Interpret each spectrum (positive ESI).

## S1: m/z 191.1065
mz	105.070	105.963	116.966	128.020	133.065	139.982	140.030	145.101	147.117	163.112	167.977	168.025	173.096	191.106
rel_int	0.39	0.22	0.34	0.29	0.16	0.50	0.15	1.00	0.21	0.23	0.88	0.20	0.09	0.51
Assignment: Tentative composition C12H15O2+. This spectrum alone may not be enough to confirm it. Some main peaks are unassigned, so the spectrum may be mixed. tR 3.8 min.

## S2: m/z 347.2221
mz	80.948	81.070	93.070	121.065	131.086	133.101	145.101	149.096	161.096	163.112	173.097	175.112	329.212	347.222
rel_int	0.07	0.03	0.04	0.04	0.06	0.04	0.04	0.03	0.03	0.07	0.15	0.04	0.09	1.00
annotation	-	C6H9+	C7H9+	C8H9O+	C10H11+	C10H13+	C11H13+	C10H13O+	C11H13O+	C11H15O+	C12H13O+	C12H15O+	C21H29O3+ (loss of H2O)	C21H31O4+ (precursor)
Assignment: Ion C21H31O4+, likely [M+H]+ of C21H30O4; structure open. Confidence 0.84. tR 3.8 min.
Possible structures for C21H30O4 [M+H]+ (probability): CC12CCC(=O)CC1=CCC1C2C(O)CC2(C)C(C(=O)CO)CCC12, p=0.25 | 6beta-hydroxy-11-deoxycorticosterone, CC12CCC(=O)C=C1C(O)CC1C2CCC2(C)C(C(=O)CO)CCC12, p=0.04 | CC12CCC(=O)C=C1CC(O)C1C2CCC2(C)C(C(=O)CO)CCC12, p=0.04 | not listed, p=0.67

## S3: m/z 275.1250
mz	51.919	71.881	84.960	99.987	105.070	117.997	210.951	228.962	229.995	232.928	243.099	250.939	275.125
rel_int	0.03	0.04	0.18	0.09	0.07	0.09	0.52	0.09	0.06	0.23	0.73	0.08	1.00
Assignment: Tentative composition C14H20NaO4+. tR 3.8 min.

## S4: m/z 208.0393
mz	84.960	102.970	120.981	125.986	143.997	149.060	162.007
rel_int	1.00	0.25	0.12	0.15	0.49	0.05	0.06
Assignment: Reads as calcium adduct ion (CaC7H10N3O2+). Confidence 0.80. tR 3.8 min.

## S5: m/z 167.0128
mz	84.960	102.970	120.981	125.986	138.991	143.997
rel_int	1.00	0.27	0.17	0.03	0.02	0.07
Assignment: Likely inorganic or metal-containing ion. Confidence 0.80. tR 3.8 min.

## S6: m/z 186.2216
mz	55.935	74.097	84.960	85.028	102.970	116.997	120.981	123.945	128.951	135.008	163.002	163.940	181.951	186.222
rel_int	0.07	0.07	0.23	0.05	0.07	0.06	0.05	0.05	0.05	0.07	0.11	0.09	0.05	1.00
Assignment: Tentative composition C12H28N+. This spectrum alone may not be enough to confirm it. tR 3.8 min.

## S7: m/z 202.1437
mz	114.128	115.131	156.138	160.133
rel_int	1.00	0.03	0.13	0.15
annotation	C7H16N+ (loss of C3H4O3)	-	C9H18NO+ (loss of CH2O2)	C8H18NO2+ (loss of C2H2O)
Assignment: [M+H]+ of C10H19NO3, probably N-Acetylaminooctanoic acid, CCCCCCC(NC(C)=O)C(=O)O. Confidence 0.73. tR 3.9 min.
Possible structures for C10H19NO3 [M+H]+ (probability): N-Acetylaminooctanoic acid, CCCCCCC(NC(C)=O)C(=O)O, p=0.73 | not listed, p=0.27

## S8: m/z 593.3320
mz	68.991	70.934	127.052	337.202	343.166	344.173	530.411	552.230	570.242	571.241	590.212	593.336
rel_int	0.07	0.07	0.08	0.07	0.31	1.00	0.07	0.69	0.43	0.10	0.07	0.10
annotation	-	-	-	-	C19H23N2O4+	C19H24N2O4+•	-	-	-	-	-	C33H45N4O6+ (precursor)
Assignment: Ion C33H45N4O6+, likely [M+H]+ of C33H44N4O6; structure open. This scan alone may not settle the call. Confidence 0.85. tR 3.9 min.
Possible structures for C33H44N4O6 [M+H]+ (probability): Urobilinogen, CCC1=C(C)C(Cc2[nH]c(Cc3[nH]c(CC4NC(=O)C(C)=C4CC)c(C)c3CCC(=O)O)c(CCC(=O)O)c2C)NC1=O, p=0.40 | CCC1=C(C)C(Cc2[nH]c(Cc3[nH]c(CC4NC(=O)C(CC)=C4C)c(C)c3CCC(=O)O)c(CCC(=O)O)c2C)NC1=O, p=0.03 | CCC=C(C)C(Cc1[nH]c(C=C2N=C(CC3NC(=O)C(C)=C3CC)C(C)=C2CCC(=O)O)c(CCC(=O)O)c1C)NC=O, p=0.03 | not listed, p=0.54

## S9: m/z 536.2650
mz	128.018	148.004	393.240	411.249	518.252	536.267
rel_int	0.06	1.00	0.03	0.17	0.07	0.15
annotation	-	-	-	C24H36NaO4+	-	C26H43NNaO7S+ (precursor)
Assignment: [M+Na]+ of C26H43NO7S; a weak lead is CC(CCC(=O)NCCS(=O)(=O)O)C1CCC2C3C(O)CC4CC(O)CCC4(C)C3CC(=O)C12C or something close to it. Confidence 0.63. tR 3.9 min.

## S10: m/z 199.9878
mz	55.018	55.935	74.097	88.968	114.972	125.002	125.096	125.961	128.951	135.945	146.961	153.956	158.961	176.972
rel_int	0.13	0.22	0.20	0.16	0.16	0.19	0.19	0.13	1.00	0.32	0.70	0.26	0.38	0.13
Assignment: Likely inorganic or metal-containing ion. Confidence 0.80. tR 3.9 min.

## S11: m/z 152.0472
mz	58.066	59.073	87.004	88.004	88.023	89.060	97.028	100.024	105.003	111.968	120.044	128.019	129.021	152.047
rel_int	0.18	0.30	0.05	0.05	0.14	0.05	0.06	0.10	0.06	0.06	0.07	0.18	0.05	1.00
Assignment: Small ions: 97.028 C5H5O2+, 89.060 C4H9O2+, 58.066 C3H8N+. Possible markers: 89.060 (polyethylene glycol unit). tR 3.9 min.

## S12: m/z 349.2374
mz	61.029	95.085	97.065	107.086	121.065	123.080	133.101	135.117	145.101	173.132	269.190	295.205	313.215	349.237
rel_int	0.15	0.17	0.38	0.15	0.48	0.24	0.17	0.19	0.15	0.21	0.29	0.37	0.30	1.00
annotation	C2H5O2+	C7H11+	C6H9O+	C8H11+	C8H9O+	C8H11O+	C10H13+	C10H15+	C11H13+	C13H17+	C19H25O+ (loss of C2H8O3)	C21H27O+ (loss of 3 H2O)	C21H29O2+ (loss of 2 H2O)	C21H33O4+ (precursor)
Assignment: Tentatively 20beta-dihydrocorticosterone, CC12CCC(=O)C=C1CCC1C2C(O)CC2(C)C(C(O)CO)CCC12 (C21H32O4, [M+H]+). Class: Steroids and steroid derivatives. Confidence 0.53. tR 3.9 min.
Possible structures for C21H32O4 [M+H]+ (probability): 20beta-dihydrocorticosterone, CC12CCC(=O)C=C1CCC1C2C(O)CC2(C)C(C(O)CO)CCC12, p=0.53 | CC12CCC3C(CCC4=CC(=O)CC(O)C43C)C1CCC2C(O)CO, p=0.05 | not listed, p=0.42

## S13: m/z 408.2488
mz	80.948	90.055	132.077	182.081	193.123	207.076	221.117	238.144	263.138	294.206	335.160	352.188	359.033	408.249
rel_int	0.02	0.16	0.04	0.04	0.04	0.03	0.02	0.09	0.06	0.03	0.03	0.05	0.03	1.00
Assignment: Ranked ion formulas (unconfirmed): C21H34N3O5+ (85% of fragment height). Precursor loses C4H8 to 352.188. Small ions: 90.055 C3H8NO2+. tR 4.0 min.

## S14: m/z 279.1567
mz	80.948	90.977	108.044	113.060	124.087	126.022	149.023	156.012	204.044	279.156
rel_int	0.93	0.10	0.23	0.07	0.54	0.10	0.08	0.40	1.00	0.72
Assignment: Small ions: 124.087 C6H10N3+, 113.060 C6H9O2+. tR 4.0 min.

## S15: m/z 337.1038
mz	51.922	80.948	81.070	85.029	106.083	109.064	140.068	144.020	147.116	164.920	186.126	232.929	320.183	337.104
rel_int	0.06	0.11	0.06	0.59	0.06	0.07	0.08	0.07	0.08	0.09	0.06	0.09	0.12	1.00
annotation	-	-	C6H9+	C4H5O2+	-	C7H9O+	-	-	C11H15+	-	-	-	-	C18H18NaO5+ (precursor)
Assignment: Tentative composition C18H18NaO5+. This scan alone may not settle the call. Confidence 0.74. tR 4.0 min.
